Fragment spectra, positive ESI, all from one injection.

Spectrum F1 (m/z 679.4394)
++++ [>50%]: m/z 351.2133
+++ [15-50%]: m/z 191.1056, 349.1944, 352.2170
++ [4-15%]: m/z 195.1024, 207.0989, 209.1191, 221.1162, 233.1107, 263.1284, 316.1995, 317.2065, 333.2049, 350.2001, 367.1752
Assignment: Main product ions: 351.2133 C27H27+, 333.2049 C18H30NaO4+, 221.1162 C11H18NaO3+, 207.0989 C10H16NaO3+, 195.1024 C11H15O3+, 191.1056 C10H16NaO2+. Ion formula probably C36H64NaO10+. It comes off at 5.1 min.

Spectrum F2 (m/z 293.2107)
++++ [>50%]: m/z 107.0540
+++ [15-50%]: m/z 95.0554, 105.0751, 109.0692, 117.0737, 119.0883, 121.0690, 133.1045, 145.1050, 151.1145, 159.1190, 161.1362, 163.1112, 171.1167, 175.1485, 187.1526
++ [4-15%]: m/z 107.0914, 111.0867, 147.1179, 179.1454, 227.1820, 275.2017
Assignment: Mass differences fit H2O to 275.2017. Composition C18H29O3+; not identified further. A better scan would help confirm this. Some main peaks are unassigned, so the spectrum may be mixed. It comes off at 5.2 min.

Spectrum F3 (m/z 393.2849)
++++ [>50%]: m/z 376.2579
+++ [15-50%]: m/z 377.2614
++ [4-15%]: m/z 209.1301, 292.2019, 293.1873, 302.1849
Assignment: Ion formula probably C21H37N4O3+. Another ion of the same compound would help confirm this. It comes off at 5.2 min.

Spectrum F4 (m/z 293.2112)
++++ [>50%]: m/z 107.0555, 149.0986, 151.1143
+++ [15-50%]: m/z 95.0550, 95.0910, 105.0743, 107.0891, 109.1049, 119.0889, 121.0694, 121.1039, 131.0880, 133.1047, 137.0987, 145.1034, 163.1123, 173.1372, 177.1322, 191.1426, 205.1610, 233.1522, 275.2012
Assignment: Fragment formulas: 275.2012 C18H27O2+, 205.1610 C14H21O+, 163.1123 C11H15O+. Composition C18H29O3+; not identified further. Some main peaks are unassigned, so the spectrum may be mixed. It comes off at 5.2 min.

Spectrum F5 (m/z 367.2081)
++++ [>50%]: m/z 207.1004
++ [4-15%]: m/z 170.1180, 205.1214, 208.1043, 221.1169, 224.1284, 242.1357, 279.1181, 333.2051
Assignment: No formula scored well. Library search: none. It comes off at 5.3 min.

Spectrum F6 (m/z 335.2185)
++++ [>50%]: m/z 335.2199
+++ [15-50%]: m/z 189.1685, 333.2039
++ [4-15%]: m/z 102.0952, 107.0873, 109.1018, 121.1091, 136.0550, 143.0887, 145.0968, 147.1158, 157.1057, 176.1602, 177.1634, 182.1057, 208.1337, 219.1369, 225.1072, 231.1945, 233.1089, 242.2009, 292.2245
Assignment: Likely formula C18H32O4 ([M+Na]+, ion C18H32NaO4+). It comes off at 5.3 min.

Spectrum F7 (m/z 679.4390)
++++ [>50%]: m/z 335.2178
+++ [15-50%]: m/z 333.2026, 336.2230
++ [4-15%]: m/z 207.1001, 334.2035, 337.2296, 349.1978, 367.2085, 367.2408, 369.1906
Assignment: Ion formula probably C36H64NaO10+. A better scan would help confirm this. It comes off at 5.3 min.

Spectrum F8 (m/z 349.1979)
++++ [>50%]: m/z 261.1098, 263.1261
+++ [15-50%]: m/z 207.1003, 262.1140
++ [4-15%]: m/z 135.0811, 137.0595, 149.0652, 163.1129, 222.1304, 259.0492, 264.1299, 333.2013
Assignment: Ion formula probably C18H30NaO5+. Another ion of the same compound would help confirm this. It comes off at 5.4 min.

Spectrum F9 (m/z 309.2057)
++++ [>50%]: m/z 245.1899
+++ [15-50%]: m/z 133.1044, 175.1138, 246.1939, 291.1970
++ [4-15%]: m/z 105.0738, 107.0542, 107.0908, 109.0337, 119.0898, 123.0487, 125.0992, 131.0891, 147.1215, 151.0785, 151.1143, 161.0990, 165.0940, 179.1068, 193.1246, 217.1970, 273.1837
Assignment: Mass differences fit H2O to 291.1970. Composition C18H29O4+; not identified further. A better scan would help confirm this. It comes off at 5.5 min.
Structure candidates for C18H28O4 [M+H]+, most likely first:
0.17 CC(C)CC1C(=O)OC2OC3(C)CCC4C(C)CCC1C24O3
0.14 CCCCC1C(=O)OC2OC3(C)CCC4C(C)CCC1C24O3
0.04 16-B1-PhytoP (LMFA02030004), CCC(O)C=CC1=C(CCCCCCCC(=O)O)C(=O)CC1
0.65 other

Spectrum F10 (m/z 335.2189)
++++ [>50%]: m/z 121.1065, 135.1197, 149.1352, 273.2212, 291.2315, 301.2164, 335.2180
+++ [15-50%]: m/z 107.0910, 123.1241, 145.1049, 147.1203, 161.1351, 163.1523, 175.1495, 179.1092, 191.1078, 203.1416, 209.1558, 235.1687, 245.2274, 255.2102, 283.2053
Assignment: Mass differences fit CO2 to 291.2315. No formula scored well. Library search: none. It comes off at 5.5 min.

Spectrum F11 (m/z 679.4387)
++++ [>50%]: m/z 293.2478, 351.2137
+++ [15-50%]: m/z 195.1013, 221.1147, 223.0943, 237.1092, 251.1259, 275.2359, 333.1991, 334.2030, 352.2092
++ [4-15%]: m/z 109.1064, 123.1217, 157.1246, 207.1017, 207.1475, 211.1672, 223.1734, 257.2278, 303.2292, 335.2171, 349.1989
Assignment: No formula scored well. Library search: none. It comes off at 5.7 min.

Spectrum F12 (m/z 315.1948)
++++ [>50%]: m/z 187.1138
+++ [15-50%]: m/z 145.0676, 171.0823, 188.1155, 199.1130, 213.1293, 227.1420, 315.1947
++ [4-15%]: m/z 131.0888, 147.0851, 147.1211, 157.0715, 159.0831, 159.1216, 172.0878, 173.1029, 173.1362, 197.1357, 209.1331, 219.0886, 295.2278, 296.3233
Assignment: Tentatively CC(C)c1ccc2c(c1)C(=O)CC1C(C)(C(=O)O)CCCC21C or a related isomer (C20H26O3, [M+H]+). A better scan would help confirm this. It comes off at 5.9 min.
Structure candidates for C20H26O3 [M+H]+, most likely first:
0.38 CC(C)c1ccc2c(c1)C(=O)CC1C(C)(C(=O)O)CCCC21C
0.62 other

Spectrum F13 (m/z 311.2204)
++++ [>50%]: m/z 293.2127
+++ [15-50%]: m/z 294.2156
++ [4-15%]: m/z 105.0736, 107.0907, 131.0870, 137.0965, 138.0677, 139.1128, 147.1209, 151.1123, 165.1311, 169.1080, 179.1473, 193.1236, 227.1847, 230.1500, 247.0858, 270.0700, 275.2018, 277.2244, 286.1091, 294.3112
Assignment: Mass differences fit H2O to 293.2127. Likely formula C18H30O4 ([M+H]+, ion C18H31O4+). It comes off at 5.9 min.

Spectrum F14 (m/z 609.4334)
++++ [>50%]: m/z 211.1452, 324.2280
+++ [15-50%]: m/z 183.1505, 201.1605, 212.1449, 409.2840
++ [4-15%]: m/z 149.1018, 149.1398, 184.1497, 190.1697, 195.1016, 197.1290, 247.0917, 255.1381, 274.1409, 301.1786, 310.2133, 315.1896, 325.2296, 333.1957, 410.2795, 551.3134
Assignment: Fragments: 211.1452 C11H19N2O2+, 183.1505 C10H19N2O+. Likely formula C31H56N6O6 ([M+H]+, ion C31H57N6O6+). It comes off at 5.9 min.
Structure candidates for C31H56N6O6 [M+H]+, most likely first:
0.12 CCC(C)C(NC(=O)C1CCCN1)C(=O)NC(CC(C)C)C(=O)NC(C)(C)C(=O)N1CCCC1C(=O)NC(CO)C(C)C
0.88 other

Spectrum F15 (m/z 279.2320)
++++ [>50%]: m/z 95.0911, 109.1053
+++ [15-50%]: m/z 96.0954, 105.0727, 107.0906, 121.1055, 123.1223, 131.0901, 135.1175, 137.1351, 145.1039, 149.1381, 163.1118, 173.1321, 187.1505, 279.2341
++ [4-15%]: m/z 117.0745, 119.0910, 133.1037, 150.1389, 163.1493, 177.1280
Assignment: Composition C18H31O2+; not identified further. A better scan would help confirm this. Some main peaks are unassigned, so the spectrum may be mixed. It comes off at 6.0 min.

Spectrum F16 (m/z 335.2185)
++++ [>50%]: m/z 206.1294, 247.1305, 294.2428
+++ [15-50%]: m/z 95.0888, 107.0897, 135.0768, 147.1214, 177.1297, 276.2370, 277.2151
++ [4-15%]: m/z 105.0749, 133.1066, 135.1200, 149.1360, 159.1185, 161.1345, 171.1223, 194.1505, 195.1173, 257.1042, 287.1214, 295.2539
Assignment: Ion formula probably C18H32NaO4+. A better scan would help confirm this. Some main peaks are unassigned, so the spectrum may be mixed. It comes off at 6.1 min.

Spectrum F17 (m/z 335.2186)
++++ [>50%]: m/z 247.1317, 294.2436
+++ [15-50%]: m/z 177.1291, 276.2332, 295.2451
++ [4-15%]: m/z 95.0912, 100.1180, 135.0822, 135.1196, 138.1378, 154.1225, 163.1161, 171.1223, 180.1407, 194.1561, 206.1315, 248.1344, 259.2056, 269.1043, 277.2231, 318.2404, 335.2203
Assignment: Ion formula probably C18H32NaO4+. A better scan would help confirm this. Some main peaks are unassigned, so the spectrum may be mixed. It comes off at 6.1 min.

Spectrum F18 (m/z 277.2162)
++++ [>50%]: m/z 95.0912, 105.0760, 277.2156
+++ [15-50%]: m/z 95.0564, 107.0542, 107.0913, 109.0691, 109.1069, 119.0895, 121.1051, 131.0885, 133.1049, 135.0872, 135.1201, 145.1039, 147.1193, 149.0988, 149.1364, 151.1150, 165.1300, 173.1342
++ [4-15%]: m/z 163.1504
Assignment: Composition C18H29O2+; not identified further. A better scan would help confirm this. Some main peaks are unassigned, so the spectrum may be mixed. It comes off at 6.3 min.

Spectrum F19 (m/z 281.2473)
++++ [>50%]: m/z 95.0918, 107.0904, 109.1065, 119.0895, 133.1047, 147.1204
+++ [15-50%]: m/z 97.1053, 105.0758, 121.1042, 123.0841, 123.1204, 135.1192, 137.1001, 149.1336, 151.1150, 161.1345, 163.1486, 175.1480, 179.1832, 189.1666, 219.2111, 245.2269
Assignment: Mass differences fit 2 H2O to 245.2269. Composition C18H33O2+; not identified further. A better scan would help confirm this. Some main peaks are unassigned, so the spectrum may be mixed. It comes off at 6.4 min.

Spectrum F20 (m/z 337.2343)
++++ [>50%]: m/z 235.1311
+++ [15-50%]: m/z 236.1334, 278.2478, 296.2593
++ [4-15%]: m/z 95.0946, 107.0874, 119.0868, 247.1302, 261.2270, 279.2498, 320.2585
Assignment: Fragment formulas: 235.1311 C12H20NaO3+, 119.0868 C9H11+. Tentatively Dibutyl sebacate, CCCCOC(=O)CCCCCCCCC(=O)OCCCC (C18H34O4, [M+Na]+). It comes off at 6.4 min.
Structure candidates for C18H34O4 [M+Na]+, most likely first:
0.57 Dibutyl sebacate, CCCCOC(=O)CCCCCCCCC(=O)OCCCC
0.43 other

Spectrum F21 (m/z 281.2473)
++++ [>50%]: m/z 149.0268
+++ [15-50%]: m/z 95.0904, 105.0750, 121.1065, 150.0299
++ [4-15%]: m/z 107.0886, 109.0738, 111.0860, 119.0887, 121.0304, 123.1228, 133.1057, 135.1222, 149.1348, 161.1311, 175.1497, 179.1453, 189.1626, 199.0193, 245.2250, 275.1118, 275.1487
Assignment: Ion formula probably C18H33O2+. Some main peaks are unassigned, so the spectrum may be mixed. It comes off at 6.4 min.

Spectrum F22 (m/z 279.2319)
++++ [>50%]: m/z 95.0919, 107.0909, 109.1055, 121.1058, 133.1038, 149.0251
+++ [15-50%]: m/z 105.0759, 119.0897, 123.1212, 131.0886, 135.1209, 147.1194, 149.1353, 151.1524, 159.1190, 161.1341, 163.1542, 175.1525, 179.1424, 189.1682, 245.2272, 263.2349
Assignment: Composition C18H31O2+; not identified further. Some main peaks are unassigned, so the spectrum may be mixed. It comes off at 6.5 min.

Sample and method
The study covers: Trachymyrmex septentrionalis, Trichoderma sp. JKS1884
Mass spectrometer: maXis
Run details: treatment: untreated (dry); extract: dichloromethane:methanol 2:1; material: fungus garden; time: day 0
Data set: Trachymyrmex septentrionalis fungus garden - time-course colonization with JKS1884
Tags: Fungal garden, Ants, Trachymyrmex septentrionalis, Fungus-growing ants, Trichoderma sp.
